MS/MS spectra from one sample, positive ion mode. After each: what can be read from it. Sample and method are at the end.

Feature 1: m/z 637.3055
147.117 ... 7 C11H15+; 189.164 ... 5 C14H21+; 239.044 ... 6 C4H17O7P2+; 295.107 ... 5 C8H25O7P2+; 337.022 ... 28 C11H15O8P2+; 355.034 ... 5; 393.085 ... 48 C15H23O8P2+; 394.086 ... 8; 469.114 ... 7 C21H27O8P2+; 470.121 ... 5; 508.551 ... 5; 525.179 ... 34 C25H35O8P2+; 526.184 ... 12; 581.242 ... 100 C29H43O8P2+; 582.246 ... 26; 583.252 ... 7; 637.305 ... 25 C33H51O8P2+ precursor
Which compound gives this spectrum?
Tentative composition C33H51O8P2+. tR 520 s.
Ranked candidates for C33H50O8P2 [M+H]+: CC(C)(C)c1ccc(OP2(=O)OCC3(CO2)COP(=O)(Oc2ccc(C(C)(C)C)cc2C(C)(C)C)OC3)c(C(C)(C)C)c1 (0.47); other (0.53)

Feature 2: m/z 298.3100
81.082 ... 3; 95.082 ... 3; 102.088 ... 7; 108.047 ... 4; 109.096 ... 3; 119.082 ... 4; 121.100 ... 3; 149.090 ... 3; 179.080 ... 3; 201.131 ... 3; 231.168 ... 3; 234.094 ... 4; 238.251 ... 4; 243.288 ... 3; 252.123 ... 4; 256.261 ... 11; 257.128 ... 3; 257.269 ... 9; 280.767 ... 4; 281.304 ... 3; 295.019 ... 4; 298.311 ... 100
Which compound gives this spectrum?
Ion formula C19H40NO+; adduct and structure open. tR 564 s.

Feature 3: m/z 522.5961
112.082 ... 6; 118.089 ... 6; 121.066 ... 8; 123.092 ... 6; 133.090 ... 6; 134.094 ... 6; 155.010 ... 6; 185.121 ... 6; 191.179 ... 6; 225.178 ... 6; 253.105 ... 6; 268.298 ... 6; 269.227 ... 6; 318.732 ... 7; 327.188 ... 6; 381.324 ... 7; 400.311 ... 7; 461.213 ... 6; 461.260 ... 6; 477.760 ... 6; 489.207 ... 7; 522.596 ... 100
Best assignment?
Tentative composition C36H76N+. This scan alone may not settle the call. tR 495 s.

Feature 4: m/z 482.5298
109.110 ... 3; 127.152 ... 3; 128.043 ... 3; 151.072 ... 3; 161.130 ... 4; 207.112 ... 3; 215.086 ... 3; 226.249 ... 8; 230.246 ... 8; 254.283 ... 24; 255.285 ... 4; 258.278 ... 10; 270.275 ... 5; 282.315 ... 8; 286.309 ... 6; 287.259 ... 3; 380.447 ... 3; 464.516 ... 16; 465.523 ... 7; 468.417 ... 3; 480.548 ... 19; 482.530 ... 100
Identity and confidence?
Ion formula C32H68NO+; adduct and structure open. This scan alone may not settle the call. tR 570 s.

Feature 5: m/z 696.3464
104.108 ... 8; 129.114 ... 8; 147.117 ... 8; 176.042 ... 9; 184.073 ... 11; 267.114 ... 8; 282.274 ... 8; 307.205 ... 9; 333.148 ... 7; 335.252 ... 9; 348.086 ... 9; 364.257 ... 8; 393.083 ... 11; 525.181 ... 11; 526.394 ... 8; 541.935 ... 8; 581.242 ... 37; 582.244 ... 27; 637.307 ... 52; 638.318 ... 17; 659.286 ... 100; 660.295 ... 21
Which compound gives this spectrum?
Small ions: 147.117 C11H15+, 104.108 C5H14NO+. tR 527 s.

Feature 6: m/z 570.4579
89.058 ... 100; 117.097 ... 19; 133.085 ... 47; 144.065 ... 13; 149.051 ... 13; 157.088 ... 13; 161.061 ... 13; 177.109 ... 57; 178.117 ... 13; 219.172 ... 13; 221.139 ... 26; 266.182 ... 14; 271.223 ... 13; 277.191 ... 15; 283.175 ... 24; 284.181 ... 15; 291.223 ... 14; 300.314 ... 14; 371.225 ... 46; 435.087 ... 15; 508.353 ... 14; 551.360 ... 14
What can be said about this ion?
Tentative composition C29H64NO9+. tR 477 s.

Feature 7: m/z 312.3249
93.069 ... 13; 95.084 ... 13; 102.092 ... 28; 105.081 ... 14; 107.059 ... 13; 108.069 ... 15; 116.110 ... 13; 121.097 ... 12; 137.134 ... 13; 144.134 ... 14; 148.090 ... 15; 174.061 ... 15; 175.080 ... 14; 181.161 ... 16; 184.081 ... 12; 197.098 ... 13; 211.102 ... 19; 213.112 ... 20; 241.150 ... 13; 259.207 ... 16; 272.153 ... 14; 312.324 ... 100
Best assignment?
Tentative composition C20H42NO+. This scan alone may not settle the call. Much of the strong signal is not assigned to this ion. tR 600 s.

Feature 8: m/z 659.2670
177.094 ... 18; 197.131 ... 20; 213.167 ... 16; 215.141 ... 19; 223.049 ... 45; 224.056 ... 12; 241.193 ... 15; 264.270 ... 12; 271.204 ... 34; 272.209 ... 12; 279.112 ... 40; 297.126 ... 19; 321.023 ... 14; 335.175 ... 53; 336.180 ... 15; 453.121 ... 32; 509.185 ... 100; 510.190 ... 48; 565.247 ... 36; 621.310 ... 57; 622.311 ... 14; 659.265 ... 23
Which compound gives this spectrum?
No annotation. tR 594 s.

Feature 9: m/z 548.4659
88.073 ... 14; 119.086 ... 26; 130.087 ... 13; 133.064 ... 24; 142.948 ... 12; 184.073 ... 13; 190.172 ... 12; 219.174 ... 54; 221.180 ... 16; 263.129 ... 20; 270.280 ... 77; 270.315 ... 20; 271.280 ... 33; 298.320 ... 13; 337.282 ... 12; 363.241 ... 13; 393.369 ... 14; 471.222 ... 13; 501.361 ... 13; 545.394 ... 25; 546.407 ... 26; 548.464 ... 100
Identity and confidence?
Small ions: 130.087 C6H12NO2+, 119.086 C9H11+. tR 498 s.

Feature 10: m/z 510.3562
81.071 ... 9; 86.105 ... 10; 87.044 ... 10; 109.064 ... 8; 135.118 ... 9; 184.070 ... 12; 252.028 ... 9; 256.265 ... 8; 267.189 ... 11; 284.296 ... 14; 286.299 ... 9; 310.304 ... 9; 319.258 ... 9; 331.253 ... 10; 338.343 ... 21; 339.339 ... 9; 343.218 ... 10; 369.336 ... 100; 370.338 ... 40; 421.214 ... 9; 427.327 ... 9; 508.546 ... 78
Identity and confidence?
Tentative composition C25H53NO7P+. tR 487 s.

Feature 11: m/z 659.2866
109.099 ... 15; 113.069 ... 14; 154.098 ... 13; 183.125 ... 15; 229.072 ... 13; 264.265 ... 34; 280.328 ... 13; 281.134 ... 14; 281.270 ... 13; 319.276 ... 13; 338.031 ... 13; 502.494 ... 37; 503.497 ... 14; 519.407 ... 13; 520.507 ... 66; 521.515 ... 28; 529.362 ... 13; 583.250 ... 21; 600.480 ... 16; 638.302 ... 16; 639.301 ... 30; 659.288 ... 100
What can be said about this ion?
No annotation. tR 523 s.

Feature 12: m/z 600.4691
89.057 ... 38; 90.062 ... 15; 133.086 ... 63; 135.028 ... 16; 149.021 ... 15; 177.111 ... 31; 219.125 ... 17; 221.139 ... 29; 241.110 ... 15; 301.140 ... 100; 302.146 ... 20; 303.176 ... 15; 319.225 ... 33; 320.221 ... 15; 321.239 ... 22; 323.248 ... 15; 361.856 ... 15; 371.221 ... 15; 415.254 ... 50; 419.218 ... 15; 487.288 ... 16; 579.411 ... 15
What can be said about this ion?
Ion formula C30H66NO10+; adduct and structure open. tR 449 s.

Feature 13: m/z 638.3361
146.052 ... 7; 213.159 ... 8; 215.139 ... 18; 223.050 ... 60 C4H17O6P2+; 231.075 ... 8; 233.188 ... 7 C16H25O+; 241.200 ... 12; 271.206 ... 36 C19H27O+; 273.208 ... 9; 279.114 ... 41; 280.116 ... 8; 335.178 ... 39; 336.186 ... 9; 453.122 ... 40 C21H27O7P2+; 454.125 ... 7; 509.183 ... 100 C25H35O7P2+; 510.188 ... 47; 565.246 ... 41 C29H43O7P2+; 566.249 ... 14; 621.307 ... 75 C33H51O7P2+; 622.313 ... 27; 623.312 ... 12
Identity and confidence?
[M+NH4]+ of C33H50O7P2; best candidate, uncertain: CC(C)(C)c1ccc(OP2OCC3(CO2)COP(=O)(Oc2ccc(C(C)(C)C)cc2C(C)(C)C)OC3)c(C(C)(C)C)c1. tR 583 s.
Ranked candidates for C33H50O7P2 [M+NH4]+: CC(C)(C)c1ccc(OP2OCC3(CO2)COP(=O)(Oc2ccc(C(C)(C)C)cc2C(C)(C)C)OC3)c(C(C)(C)C)c1 (0.51); other (0.49)

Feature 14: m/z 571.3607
114.062 ... 14; 123.993 ... 16; 133.086 ... 17; 134.087 ... 18; 148.981 ... 17; 149.023 ... 100 C8H5O3+; 150.027 ... 30; 166.116 ... 14; 167.029 ... 14; 185.064 ... 17; 205.084 ... 38; 279.157 ... 15; 293.176 ... 23 C17H25O4+; 293.210 ... 25 C18H29O3+; 295.149 ... 17 C23H19+; 301.140 ... 93 C16H22NaO4+; 302.151 ... 16 C18H22O4+•; 319.223 ... 16 C18H32NaO3+; 384.240 ... 16; 449.417 ... 16; 477.265 ... 15; 499.243 ... 15
Which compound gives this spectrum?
Tentative composition C32H52NaO7+. tR 448 s.

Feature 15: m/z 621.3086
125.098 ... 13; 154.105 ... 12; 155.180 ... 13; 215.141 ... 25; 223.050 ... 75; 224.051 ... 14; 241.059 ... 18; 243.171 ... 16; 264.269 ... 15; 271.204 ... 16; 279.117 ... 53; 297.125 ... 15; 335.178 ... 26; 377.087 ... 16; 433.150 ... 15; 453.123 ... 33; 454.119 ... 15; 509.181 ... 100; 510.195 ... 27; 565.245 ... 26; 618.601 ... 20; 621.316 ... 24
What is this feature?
Ion formula C33H51O7P2+; adduct and structure open. tR 582 s.

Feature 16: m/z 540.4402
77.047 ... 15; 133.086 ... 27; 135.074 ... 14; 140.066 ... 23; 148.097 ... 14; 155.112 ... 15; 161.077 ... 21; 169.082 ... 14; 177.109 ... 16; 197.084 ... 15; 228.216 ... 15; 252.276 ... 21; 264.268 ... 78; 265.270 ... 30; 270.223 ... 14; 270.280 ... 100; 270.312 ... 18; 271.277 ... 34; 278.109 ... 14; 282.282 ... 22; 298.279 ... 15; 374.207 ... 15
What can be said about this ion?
Small ions: 148.097 C6H14NO3+. tR 499 s.

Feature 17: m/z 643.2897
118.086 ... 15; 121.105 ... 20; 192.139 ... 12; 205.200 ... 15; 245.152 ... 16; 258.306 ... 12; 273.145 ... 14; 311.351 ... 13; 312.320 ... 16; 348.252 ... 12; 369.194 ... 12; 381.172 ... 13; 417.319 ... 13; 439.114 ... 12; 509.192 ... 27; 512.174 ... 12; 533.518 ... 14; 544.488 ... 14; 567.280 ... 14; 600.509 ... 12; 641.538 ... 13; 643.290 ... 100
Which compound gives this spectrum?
Ion formula C33H50NaO7P2+; adduct and structure open. This ion alone may not settle the call. tR 582 s.

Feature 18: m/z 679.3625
215.140 ... 21; 223.054 ... 35; 241.198 ... 15; 243.171 ... 14 C12H23N2O3+; 264.267 ... 23 C18H34N+; 271.202 ... 16 C14H27N2O3+; 272.206 ... 13; 279.115 ... 24; 279.313 ... 12; 280.116 ... 14; 335.177 ... 58; 367.320 ... 11 C23H43O3+; 453.116 ... 28; 454.126 ... 12; 509.184 ... 100 C25H35O7P2+; 510.183 ... 40 C24H34NO7P2+; 511.205 ... 14; 565.247 ... 55 C29H43O7P2+; 566.253 ... 20 C29H44O7P2+•; 621.307 ... 52 C33H51O7P2+; 622.309 ... 44; 643.286 ... 26
Best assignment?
Tentative composition C35H57N2O7P2+. This ion alone may not settle the call. tR 583 s.

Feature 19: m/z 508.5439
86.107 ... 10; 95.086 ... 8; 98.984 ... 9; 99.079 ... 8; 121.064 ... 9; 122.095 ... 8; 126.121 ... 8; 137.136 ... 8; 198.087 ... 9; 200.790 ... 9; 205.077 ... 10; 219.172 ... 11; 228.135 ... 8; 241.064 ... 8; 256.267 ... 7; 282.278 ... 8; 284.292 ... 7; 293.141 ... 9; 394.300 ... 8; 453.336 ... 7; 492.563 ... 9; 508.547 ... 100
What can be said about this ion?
Tentative composition C34H70NO+. This scan alone may not settle the call. tR 498 s.

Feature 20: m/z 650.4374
101.107 ... 6; 123.116 ... 6 C9H15+; 135.116 ... 6 C10H15+; 136.083 ... 7; 184.073 ... 100 C5H15NO4P+; 185.071 ... 6; 185.090 ... 6; 194.128 ... 7; 282.201 ... 7; 295.166 ... 5 C13H28O5P+; 301.131 ... 5; 322.259 ... 6 C16H36NO5+; 329.381 ... 6; 349.231 ... 8; 350.263 ... 8; 351.274 ... 7 C18H39O6+; 369.248 ... 6; 369.706 ... 6; 373.185 ... 6; 377.120 ... 6; 637.312 ... 7; 650.432 ... 11 C33H65NO9P+ precursor
Which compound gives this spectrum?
Likely the lipid PC 25:1;O (C33H64NO9P, [M+H]+). tR 475 s.

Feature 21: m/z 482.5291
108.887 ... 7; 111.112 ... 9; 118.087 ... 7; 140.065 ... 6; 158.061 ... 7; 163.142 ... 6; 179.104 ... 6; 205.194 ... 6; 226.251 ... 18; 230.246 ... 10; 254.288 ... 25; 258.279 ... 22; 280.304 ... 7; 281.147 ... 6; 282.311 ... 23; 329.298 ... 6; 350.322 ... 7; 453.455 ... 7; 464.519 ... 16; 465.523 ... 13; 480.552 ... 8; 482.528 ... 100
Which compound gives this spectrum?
Ion formula C32H68NO+; adduct and structure open. This scan alone may not settle the call. tR 544 s.

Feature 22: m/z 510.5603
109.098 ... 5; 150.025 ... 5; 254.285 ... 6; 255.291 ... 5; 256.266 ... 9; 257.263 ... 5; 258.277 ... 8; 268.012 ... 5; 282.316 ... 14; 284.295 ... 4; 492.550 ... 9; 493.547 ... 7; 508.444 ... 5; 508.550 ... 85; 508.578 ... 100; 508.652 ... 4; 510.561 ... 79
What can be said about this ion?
Ion formula C34H72NO+; adduct and structure open. This scan alone may not settle the call. Much of the strong signal is not assigned to this ion. tR 595 s.

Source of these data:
Species named by the depositors: Pseudomonas aeruginosa group
MS platform: maXis
Material: sputum culture in artificial CF medium
Setting: pH 5.5
Dataset: WinCF pH Experiments
Tags: cystic fibrosis
Repository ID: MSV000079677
